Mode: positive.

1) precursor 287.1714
strong (>30%): 158.0925 [C6H12N3O2+]
medium (5-30%): 86.0601 [C4H8NO+] 87.0442 [C4H7O2+] 102.0552 [C4H8NO2+] 114.0664 [C4H8N3O+] 116.1068 [C6H14NO+]
weak (<5%): 58.9946 70.0655 72.0808 84.0226 84.0810 98.0599 101.0603 129.0660 [C5H9N2O2+] 142.0863 159.1131 [C7H15N2O2+] 225.7544 262.1637
-> Best ion formula, uncertain: C12H23N4O4+. Another ion of the same compound would help confirm this. It comes off at 35 s.

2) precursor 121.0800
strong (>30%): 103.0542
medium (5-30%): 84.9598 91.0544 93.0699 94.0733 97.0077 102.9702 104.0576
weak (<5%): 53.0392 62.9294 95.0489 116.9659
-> No confident formula. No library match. It comes off at 36 s.

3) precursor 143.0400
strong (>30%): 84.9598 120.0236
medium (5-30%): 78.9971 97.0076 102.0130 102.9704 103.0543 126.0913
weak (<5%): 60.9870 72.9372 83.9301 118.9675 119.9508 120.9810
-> No confident formula. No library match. It comes off at 42 s.

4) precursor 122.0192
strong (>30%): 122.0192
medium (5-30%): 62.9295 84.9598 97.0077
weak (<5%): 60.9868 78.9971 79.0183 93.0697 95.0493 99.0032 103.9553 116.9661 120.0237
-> No confident formula. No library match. It comes off at 84 s.

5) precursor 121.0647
strong (>30%): 84.9598 93.0698 [C7H9+ (CO lost)] 103.0542 [C8H7+ (H2O lost)] 121.0647 [precursor]
medium (5-30%): 53.0390 [C4H5+ (C4H4O lost)] 91.0542 [C7H7+ (CH2O lost)] 97.0076 102.9702
weak (<5%): 60.9869 62.9293 78.9973 95.0492 [C6H7O+ (C2H2 lost)] 99.0036 104.0573 116.9661
-> Ion formula C8H9O+; adduct and structure open. A better scan would help confirm this. It comes off at 99 s.

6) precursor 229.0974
strong (>30%): 183.0916 [C12H11N2+ (CH2O2 lost)] 229.0974 [precursor]
medium (5-30%): 97.0285 [C5H5O2+]
-> Ion C13H13N2O2+, likely [M+H]+ of C13H12N2O2; structure open. A better scan would help confirm this. It comes off at 136 s.

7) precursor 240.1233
strong (>30%): 194.1173 [C11H16NO2+ (CH2O2 lost)] 240.1224 [precursor]
medium (5-30%): 56.9796 62.0563 90.1055 126.0551 [C6H8NO2+] 147.0346 170.1863 181.0479
-> Best ion formula, uncertain: C12H18NO4+. Likely class: Carboxylic acids and derivatives. It comes off at 143 s.
Possible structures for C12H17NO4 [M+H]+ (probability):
- CCC(C(=O)O)N1C(=O)C2CCCCC2C1=O, p=16%
- other, p=84%

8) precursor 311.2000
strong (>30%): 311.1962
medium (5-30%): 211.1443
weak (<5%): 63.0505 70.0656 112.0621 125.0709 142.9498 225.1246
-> Fragments with one fitting formula: 70.0656 C4H8N+. Possible markers: 70.0656 (proline immonium). No confident formula. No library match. It comes off at 146 s.

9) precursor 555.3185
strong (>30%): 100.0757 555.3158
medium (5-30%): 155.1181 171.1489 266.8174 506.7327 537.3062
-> Fragments with one fitting formula: 171.1489 C9H19N2O+, 155.1181 C8H15N2O+, 100.0757 C5H10NO+. Tentative formulas, best first: C30H43N4O6+ (score 0.09, explains 77%). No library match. It comes off at 147 s.

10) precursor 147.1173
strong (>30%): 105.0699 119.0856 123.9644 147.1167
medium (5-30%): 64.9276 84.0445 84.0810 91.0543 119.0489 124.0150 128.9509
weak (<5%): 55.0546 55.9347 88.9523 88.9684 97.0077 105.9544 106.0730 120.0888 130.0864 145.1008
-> Neutral losses: C2H4 to 119.0856, C3H6 to 105.0699, C4H8 to 91.0543. Fragments with one fitting formula: 119.0856 C9H11+, 105.0699 C8H9+, 91.0543 C7H7+. Possible markers: 91.0543 (benzyl or tropylium). No confident formula. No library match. It comes off at 156 s.

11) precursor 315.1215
strong (>30%): 123.0438 [C7H7O2+] 128.0707 145.0647 [C10H9O+] 149.0595 [C9H9O2+] 187.0754 [C12H11O2+] 205.0861 [C12H13O3+] 279.1007 [C18H15O3+ (2 H2O lost)] 297.1113 [C18H17O4+ (H2O lost)]
medium (5-30%): 76.9116 110.0601 128.0621 133.0075 159.0802 [C11H11O+] 160.0603 161.0596 [C10H9O2+] 178.8609 179.0712 [C10H11O3+] 237.0880 251.1069 [C17H15O2+ (CH2O2 + H2O lost)] 255.1014 [C16H15O3+ (C2H4O2 lost)] 280.1048 298.1159
weak (<5%): 62.0710
-> [M+H]+ of C18H18O5; a weak lead is 5-Hydroxyenterolactone, O=C1OCC(Cc2cccc(O)c2)C1Cc1cc(O)cc(O)c1 or something close to it. It comes off at 160 s.
Possible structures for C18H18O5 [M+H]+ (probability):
- 4-Hydroxyenterolactone, O=C1OCC(Cc2cccc(O)c2)C1Cc1ccc(O)c(O)c1, p=14%
- 4'-Hydroxyenterolactone, O=C1OCC(Cc2ccc(O)c(O)c2)C1Cc1cccc(O)c1, p=11%
- 5-Hydroxyenterolactone, O=C1OCC(Cc2cccc(O)c2)C1Cc1cc(O)cc(O)c1, p=5%
- 2'-Hydroxyenterolactone, O=C1OCC(Cc2cccc(O)c2O)C1Cc1cccc(O)c1, p=5%
- 2-Hydroxyenterolactone, O=C1OCC(Cc2cccc(O)c2)C1Cc1cccc(O)c1O, p=4%
- other, p=61%

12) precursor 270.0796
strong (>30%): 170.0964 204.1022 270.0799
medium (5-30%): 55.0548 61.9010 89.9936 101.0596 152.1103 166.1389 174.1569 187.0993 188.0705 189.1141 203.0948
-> Tentative formulas, best first: C12H16NO4S+ (score 0.84, explains 73%). The first would be C12H15NO4S as [M+H]+. Assuming C12H16NO4S+: fragment formulas: 204.1022 C12H14NO2+, 188.0705 C11H10NO2+, 170.0964 C12H12N+, 101.0596 C5H9O2+, 55.0548 C4H7+. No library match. It comes off at 169 s.

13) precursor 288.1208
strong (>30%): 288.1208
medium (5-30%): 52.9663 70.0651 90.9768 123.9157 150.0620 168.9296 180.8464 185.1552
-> Best ion formula, uncertain: C14H19NNaO4+. A better scan would help confirm this. It comes off at 170 s.

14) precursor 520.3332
strong (>30%): 89.0599 [C4H9O2+ (*CCOCCO)] 133.0862 [C6H13O3+ (*CCOCCOCCO)]
medium (5-30%): 93.2011 119.7378 142.6386 177.1122 [C8H17O4+ (*CCOCCOCCOCCO)] 273.5426 365.6151 366.6290
weak (<5%): 66.3681
-> C22H46O12, seen as [M+NH4]+; assigned to undecaethylene glycol, OCCOCCOCCOCCOCCOCCOCCOCCOCCOCCOCCO. Likely class: Organooxygen compounds. It comes off at 172 s.
Possible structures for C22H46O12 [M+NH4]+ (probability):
- undecaethylene glycol, OCCOCCOCCOCCOCCOCCOCCOCCOCCOCCOCCO, p=96%
- other, p=4%

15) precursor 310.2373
strong (>30%): 310.2376 [precursor]
medium (5-30%): 120.0809 [C8H10N+] 136.0756 [C8H10NO+]
weak (<5%): 70.9719 86.0965 [C5H12N+] 99.9060
-> Ion C18H32NO3+, likely [M+H]+ of C18H31NO3; structure open. It comes off at 174 s.
Possible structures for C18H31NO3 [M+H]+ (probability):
- 4-[2-(2-hexoxyethoxy)ethoxy]-N,N-dimethylaniline, CCCCCCOCCOCCOc1ccc(N(C)C)cc1, p=6%
- 3-[2-(2-hexoxyethoxy)ethoxy]-N,N-dimethylaniline, CCCCCCOCCOCCOc1cccc(N(C)C)c1, p=5%
- 1-(2-amino-5-methylphenyl)-1,2-dibutoxypropan-1-ol, CCCCOC(C)C(O)(OCCCC)c1cc(C)ccc1N, p=4%
- 2-[2-(2-hexoxyethoxy)ethoxy]-N,N-dimethylaniline, CCCCCCOCCOCCOc1ccccc1N(C)C, p=4%
- other, p=81%

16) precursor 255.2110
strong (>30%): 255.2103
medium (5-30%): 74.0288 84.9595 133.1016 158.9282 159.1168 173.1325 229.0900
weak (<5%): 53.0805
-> Ion formula C19H27+; adduct and structure open. A better scan would help confirm this. It comes off at 175 s.

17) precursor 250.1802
strong (>30%): 150.1278 [C10H16N+] 250.1800 [precursor]
medium (5-30%): 55.0548 [C4H7+] 101.0598 [C5H9O2+] 158.1963
weak (<5%): 81.1016 84.9650 112.8851 126.9286 137.8474 167.1245 242.0360
-> Ion formula C15H24NO2+; adduct and structure open. A better scan would help confirm this. It comes off at 186 s.

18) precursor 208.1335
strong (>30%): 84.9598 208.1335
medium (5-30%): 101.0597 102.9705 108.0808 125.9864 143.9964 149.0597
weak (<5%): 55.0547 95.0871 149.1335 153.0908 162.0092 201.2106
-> Ion formula C12H18NO2+; adduct and structure open. A better scan would help confirm this. Some main peaks are unassigned, so the spectrum may be mixed. It comes off at 187 s.

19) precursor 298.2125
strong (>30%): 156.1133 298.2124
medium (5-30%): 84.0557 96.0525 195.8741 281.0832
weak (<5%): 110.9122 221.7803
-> Fragments with one fitting formula: 156.1133 C7H14N3O+, 84.0557 C3H6N3+. Tentative formulas, best first: C15H28N3O3+ (score 0.12, explains 44%). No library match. It comes off at 189 s.

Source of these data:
Source: Rattus
Mass spectrometer: Q Exactive
Preparation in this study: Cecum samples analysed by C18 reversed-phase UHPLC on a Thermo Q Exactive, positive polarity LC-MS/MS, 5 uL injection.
Material: cecum
Method: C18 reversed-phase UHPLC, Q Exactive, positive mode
Data set: SEED - Rat Cecum
Tags: SEED, CMI, rat, cecum
